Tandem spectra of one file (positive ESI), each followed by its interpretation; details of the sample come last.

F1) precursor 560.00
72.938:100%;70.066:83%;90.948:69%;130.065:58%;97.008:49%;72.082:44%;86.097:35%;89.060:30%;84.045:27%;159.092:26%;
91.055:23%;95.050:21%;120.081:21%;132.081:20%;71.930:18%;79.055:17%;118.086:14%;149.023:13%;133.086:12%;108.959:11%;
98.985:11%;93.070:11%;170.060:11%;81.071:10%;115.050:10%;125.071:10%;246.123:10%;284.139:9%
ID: Likely inorganic or metal-containing ion. This scan alone may not settle the call. (p = 0.78). It comes off at 915 s.

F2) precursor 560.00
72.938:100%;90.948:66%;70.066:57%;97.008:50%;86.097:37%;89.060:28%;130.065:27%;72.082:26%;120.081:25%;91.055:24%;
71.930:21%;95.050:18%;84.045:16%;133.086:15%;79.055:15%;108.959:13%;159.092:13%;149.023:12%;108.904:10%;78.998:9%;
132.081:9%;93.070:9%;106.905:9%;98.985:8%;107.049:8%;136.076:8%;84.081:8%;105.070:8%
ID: Likely inorganic or metal-containing ion. This scan alone may not settle the call. (p = 0.78). It comes off at 916 s.

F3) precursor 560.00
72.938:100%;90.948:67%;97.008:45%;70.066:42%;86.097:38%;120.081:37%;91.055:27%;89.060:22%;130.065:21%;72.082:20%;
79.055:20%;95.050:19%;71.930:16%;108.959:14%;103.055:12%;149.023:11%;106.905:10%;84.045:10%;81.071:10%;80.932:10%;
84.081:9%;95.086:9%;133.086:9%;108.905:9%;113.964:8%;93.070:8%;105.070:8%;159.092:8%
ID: Likely inorganic or metal-containing ion. This scan alone may not settle the call. (p = 0.78). It comes off at 917 s.

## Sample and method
MS platform: Q Exactive
Material: sewage sludge
Dataset: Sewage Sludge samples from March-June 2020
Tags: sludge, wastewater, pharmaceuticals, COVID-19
